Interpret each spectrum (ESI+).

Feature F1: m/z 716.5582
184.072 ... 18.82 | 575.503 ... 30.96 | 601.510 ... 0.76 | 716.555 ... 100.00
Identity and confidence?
Ion C40H79NO7P+, likely [M+H]+ of C40H78NO7P; structure open. Class: Glycerophospholipids. RT 6.6 min.
Assigned peaks: 184.072 = C5H15NO4P+; 575.503 = C37H67O4+; 716.555 = C40H79NO7P+ precursor

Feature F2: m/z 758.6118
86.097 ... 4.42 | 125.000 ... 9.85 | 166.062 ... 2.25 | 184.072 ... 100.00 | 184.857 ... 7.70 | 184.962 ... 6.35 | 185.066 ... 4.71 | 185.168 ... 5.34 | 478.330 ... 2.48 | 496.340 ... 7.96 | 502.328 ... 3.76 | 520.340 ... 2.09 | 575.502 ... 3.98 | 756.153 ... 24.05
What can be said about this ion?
Ion C42H85N3O6P+, likely [M+NH4]+ of C42H81N2O6P; structure open. RT 6.4 min.
Assigned peaks: 86.097 = C5H12N+; 125.000 = C2H6O4P+; 184.072 = C5H15NO4P+

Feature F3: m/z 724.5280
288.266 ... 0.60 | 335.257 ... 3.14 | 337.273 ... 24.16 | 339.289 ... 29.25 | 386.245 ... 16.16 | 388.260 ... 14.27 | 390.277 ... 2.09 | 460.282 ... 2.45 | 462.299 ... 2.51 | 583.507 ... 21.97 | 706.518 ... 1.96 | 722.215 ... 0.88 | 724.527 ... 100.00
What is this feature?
Tentatively the lipid PE O-36:5 (C41H74NO7P, [M+H]+). RT 6.5 min.
Assigned peaks: 335.257 = C21H35O3+; 337.273 = C21H37O3+; 339.289 = C21H39O3+; 460.282 = C23H43NO6P+; 462.299 = C23H45NO6P+; 583.507 = C39H67O3+; 706.518 = C41H73NO6P+ (loss of H2O); 724.527 = C41H75NO7P+ precursor

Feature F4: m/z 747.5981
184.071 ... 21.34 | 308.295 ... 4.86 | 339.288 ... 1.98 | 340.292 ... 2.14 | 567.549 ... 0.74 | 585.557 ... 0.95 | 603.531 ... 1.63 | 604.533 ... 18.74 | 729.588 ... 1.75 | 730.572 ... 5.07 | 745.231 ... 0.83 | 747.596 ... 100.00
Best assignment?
Mass differences fit NH3 to 730.572. Formula candidates: C41H80N4NaO6+ (score 0.11, explains 96%). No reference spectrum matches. RT 6.4 min.

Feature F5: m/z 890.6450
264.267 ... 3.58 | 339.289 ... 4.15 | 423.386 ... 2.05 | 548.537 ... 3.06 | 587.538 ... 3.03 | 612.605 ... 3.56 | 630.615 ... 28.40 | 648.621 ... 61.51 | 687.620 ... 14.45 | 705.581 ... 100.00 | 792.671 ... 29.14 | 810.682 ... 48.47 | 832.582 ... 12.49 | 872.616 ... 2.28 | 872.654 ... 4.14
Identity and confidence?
Tentatively the lipid PI-Cer 42:1;O3 (C48H94NO12P, [M+H-H2O]+). RT 6.6 min.
Assigned peaks: 339.289 = C21H39O3+; 630.615 = C42H80NO2+; 792.671 = C48H90NO7+ (loss of H3PO4); 810.682 = C48H92NO8+ (loss of HPO3); 832.582 = C45H85O11P+•

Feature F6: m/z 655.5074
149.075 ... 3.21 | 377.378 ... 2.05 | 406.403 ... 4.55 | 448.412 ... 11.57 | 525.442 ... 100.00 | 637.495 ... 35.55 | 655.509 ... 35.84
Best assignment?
Tentative composition C37H71N2O5S+. RT 6.6 min.
Assigned peaks: 406.403 = C27H52NO+; 448.412 = C29H54NO2+; 637.495 = C37H69N2O4S+ (loss of H2O); 655.509 = C37H71N2O5S+ precursor

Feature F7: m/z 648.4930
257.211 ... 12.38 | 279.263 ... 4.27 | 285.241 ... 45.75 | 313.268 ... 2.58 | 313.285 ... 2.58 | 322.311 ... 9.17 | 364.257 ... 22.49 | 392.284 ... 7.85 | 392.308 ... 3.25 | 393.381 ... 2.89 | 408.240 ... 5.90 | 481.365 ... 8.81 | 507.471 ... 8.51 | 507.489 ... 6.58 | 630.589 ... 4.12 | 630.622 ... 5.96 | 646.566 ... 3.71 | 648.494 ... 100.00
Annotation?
Ion C35H71NO7P+, likely [M+H]+ of C35H70NO7P; structure open. Class: Glycerophospholipids. A better scan would help confirm this. RT 6.6 min.
Assigned peaks: 257.211 = C15H29O3+; 285.241 = C17H33O3+; 322.311 = C21H40NO+; 364.257 = C18H39NO4P+; 481.365 = C25H54O6P+; 648.494 = C35H71NO7P+ precursor

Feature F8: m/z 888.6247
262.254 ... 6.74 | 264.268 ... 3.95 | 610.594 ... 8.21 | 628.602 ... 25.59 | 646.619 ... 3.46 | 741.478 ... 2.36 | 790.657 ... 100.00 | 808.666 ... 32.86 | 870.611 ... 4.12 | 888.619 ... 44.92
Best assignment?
Tentatively the lipid SHexCer 42:3;O2 (C48H89NO11S, [M+H]+). RT 6.4 min.
Assigned peaks: 790.657 = C48H88NO7+ (loss of H2O4S); 808.666 = C48H90NO8+ (loss of SO3); 870.611 = C48H88NO10S+ (loss of H2O); 888.619 = C48H90NO11S+ precursor

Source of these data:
Sample origin: Mus musculus
Strain: C57BL/6
Time: 24 weeks of age
Treatment: control diet
Material: sciatic nerve
Data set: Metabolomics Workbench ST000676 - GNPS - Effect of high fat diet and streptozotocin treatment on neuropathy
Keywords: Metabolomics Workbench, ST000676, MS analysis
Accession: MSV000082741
